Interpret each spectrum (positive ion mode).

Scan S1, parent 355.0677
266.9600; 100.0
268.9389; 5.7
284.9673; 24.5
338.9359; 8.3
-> Likely siloxane background ion. This scan alone may not settle the call. Confidence 0.93. RT 25.3 min.

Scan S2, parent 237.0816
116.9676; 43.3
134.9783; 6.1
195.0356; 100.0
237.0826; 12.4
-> Likely calcium adduct ion: CaC8H21O3S+. Confidence 0.93. RT 25.6 min.

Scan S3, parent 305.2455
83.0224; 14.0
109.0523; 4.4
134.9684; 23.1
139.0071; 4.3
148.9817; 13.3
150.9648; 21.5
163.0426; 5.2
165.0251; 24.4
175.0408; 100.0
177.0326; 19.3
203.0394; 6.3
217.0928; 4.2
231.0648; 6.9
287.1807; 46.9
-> Ion formula C20H33O2+; adduct and structure open. This scan alone may not settle the call. Much of the strong signal is not assigned to this ion. RT 25.8 min.

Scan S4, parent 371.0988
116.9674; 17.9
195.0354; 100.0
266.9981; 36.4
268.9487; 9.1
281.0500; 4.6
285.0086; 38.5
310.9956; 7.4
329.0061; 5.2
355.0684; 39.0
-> Likely siloxane background ion. Confidence 0.95. RT 25.9 min.

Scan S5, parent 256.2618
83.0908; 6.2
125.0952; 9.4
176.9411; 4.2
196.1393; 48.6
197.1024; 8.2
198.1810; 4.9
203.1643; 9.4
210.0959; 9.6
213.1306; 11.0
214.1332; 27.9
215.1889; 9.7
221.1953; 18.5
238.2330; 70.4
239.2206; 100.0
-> Ion formula probably C16H34NO+. This scan alone may not settle the call. Much of the strong signal is not assigned to this ion. RT 26.0 min.

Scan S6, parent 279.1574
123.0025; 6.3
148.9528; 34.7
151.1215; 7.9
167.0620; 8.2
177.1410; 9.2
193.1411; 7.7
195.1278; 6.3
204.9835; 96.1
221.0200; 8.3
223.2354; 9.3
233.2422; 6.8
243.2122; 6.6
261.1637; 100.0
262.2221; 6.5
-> Ion formula C16H23O4+; adduct and structure open. This scan alone may not settle the call. Much of the strong signal is not assigned to this ion. RT 26.0 min.

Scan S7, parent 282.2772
95.0850; 6.4 "C7H11+"
97.1006; 10.2 "C7H13+"
109.1007; 5.9 "C8H13+"
111.1163; 7.7 "C8H15+"
114.0909; 7.8 "C6H12NO+"
121.1008; 5.7 "C9H13+"
128.1066; 7.0 "C7H14NO+"
135.1164; 9.4 "C10H15+"
142.1222; 5.1 "C8H16NO+"
149.1321; 8.2 "C11H17+"
163.1478; 5.6
247.2412; 28.6 "C18H31+ loss of H2O + NH3"
265.2519; 26.4 "C18H33O+ loss of NH3"
282.2780; 100.0 "C18H36NO+ precursor"
-> Tentatively the lipid FA 18:1 amide (C18H35NO, [M+H]+). Confidence 0.61. RT 26.1 min.

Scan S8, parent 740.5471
171.0564; 31.1
227.1301; 100.0 "C15H17NO+•"
303.1931; 3.9
681.5052; 3.6
722.4317; 3.9
723.4438; 17.7
-> Ion formula C38H78NO12+; adduct and structure open. This scan alone may not settle the call. Confidence 0.97. RT 26.1 min.

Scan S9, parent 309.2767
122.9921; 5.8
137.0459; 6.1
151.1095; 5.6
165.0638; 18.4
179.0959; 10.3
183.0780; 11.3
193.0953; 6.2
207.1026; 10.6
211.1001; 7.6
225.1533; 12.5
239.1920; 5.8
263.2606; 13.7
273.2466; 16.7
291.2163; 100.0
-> Ion formula C20H37O2+; adduct and structure open. This scan alone may not settle the call. Much of the strong signal is not assigned to this ion. RT 26.2 min.

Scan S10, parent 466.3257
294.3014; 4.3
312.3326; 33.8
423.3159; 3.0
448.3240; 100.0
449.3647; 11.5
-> Ion formula C23H49NO6P+; adduct and structure open. This scan alone may not settle the call. Much of the strong signal is not assigned to this ion. RT 26.2 min.

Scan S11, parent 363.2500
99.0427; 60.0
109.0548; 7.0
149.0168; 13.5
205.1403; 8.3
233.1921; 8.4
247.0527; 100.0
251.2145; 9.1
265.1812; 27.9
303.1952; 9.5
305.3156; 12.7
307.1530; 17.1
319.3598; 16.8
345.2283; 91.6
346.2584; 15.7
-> Ion formula probably C22H35O4+. Much of the strong signal is not assigned to this ion. RT 26.2 min.

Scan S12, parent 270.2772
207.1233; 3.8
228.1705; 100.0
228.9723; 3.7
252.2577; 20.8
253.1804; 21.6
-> Ion formula probably C17H36NO+. Much of the strong signal is not assigned to this ion. RT 26.3 min.

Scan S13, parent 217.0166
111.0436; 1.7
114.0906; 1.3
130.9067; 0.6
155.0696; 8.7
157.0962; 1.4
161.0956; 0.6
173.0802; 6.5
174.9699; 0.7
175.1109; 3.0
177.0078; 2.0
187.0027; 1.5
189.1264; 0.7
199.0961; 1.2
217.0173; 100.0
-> Low-mass fragments fit 111.0436 C6H7O2+. RT 26.3 min.

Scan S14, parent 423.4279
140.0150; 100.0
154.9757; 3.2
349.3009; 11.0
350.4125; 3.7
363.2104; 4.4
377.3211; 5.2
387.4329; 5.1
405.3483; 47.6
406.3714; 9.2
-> Ion formula probably C27H55N2O+. This scan alone may not settle the call. Much of the strong signal is not assigned to this ion. RT 26.5 min.

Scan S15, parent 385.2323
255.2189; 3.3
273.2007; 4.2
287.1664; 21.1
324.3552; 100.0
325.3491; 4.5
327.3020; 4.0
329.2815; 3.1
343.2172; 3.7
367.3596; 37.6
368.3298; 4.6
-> Ion formula C22H34NaO4+; adduct and structure open. This scan alone may not settle the call. RT 26.6 min.

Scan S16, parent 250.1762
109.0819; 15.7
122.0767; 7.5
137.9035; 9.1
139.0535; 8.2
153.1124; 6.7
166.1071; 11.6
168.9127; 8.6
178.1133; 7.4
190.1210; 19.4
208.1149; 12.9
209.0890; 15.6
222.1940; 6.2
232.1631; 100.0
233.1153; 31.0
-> Ion formula C13H25NNaO2+; adduct and structure open. Another ion of the same compound would help confirm this. RT 26.8 min.

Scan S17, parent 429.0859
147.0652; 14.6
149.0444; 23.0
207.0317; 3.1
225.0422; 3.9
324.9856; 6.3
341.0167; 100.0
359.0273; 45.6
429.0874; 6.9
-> Likely siloxane background ion. Confidence 0.95. RT 26.9 min.

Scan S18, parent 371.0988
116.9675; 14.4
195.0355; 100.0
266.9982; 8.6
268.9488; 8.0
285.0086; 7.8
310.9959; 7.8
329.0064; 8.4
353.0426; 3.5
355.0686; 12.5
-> Likely siloxane background ion. This scan alone may not settle the call. Confidence 0.93. RT 27.0 min.

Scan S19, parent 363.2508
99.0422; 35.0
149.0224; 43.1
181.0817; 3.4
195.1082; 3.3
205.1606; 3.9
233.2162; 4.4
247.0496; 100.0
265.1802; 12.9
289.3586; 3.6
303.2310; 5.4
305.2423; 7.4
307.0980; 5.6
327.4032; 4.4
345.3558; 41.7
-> Ion formula probably C22H35O4+. Much of the strong signal is not assigned to this ion. RT 27.3 min.

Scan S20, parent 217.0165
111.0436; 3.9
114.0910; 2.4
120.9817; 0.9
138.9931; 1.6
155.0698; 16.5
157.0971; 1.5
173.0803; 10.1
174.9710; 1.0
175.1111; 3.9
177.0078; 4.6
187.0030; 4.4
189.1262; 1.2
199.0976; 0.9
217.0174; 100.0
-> Low-mass fragments fit 111.0436 C6H7O2+. RT 27.4 min.

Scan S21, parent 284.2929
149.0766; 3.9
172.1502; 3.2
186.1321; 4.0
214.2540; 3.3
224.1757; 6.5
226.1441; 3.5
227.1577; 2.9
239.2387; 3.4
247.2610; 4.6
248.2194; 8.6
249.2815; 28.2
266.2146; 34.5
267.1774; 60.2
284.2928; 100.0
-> Ion formula probably C18H38NO+. Much of the strong signal is not assigned to this ion. RT 27.4 min.

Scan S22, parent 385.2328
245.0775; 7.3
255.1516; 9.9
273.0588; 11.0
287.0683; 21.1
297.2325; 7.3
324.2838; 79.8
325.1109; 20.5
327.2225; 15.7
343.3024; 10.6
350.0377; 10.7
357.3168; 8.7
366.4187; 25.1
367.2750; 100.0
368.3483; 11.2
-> Ion formula probably C22H34NaO4+. This scan alone may not settle the call. RT 27.6 min.

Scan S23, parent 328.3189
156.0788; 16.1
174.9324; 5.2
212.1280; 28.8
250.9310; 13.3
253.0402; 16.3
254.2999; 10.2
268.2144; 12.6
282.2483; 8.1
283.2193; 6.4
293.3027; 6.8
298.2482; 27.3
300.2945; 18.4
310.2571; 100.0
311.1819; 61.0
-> Ion formula probably C20H42NO2+. Much of the strong signal is not assigned to this ion. RT 27.7 min.

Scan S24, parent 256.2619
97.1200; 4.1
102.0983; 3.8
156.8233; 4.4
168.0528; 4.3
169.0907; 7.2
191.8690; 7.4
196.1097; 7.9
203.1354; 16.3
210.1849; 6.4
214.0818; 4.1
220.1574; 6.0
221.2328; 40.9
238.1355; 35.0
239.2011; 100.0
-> Ion formula probably C16H34NO+. This scan alone may not settle the call. Much of the strong signal is not assigned to this ion. RT 27.9 min.

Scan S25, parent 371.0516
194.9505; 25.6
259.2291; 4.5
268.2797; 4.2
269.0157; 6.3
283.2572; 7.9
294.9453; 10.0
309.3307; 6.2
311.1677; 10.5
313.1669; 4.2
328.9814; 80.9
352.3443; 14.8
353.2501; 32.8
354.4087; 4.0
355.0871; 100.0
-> Likely metal adduct ion. This scan alone may not settle the call. Confidence 0.76. RT 28.0 min.

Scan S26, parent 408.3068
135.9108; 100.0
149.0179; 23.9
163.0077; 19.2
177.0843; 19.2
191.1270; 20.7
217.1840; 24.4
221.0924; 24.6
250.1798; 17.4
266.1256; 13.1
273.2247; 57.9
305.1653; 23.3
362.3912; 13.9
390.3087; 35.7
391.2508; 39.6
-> Ion formula probably C24H42NO4+. This scan alone may not settle the call. Much of the strong signal is not assigned to this ion. RT 28.1 min.

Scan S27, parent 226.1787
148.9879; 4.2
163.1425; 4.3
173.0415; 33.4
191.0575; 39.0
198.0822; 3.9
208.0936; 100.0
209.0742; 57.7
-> Ion formula C13H24NO2+; adduct and structure open. This scan alone may not settle the call. Much of the strong signal is not assigned to this ion. RT 28.1 min.

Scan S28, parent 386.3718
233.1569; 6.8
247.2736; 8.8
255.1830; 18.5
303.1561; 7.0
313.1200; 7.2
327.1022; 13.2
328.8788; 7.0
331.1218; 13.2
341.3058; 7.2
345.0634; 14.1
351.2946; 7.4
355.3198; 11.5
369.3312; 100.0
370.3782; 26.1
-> Ion formula C22H48N3O2+; adduct and structure open. This scan alone may not settle the call. Much of the strong signal is not assigned to this ion. RT 28.2 min.

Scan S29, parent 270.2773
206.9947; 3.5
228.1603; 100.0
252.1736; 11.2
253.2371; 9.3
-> Ion formula probably C17H36NO+. This scan alone may not settle the call. Much of the strong signal is not assigned to this ion. RT 28.3 min.

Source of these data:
Sample origin: Homo sapiens
Acquired on: LTQ Orbitrap Velos
Time: 0 hours
Method: lipidomics, positive mode
Material: Calu-3 2B4 cells
Treatment: MERS-CoV expressing RFP infection
Data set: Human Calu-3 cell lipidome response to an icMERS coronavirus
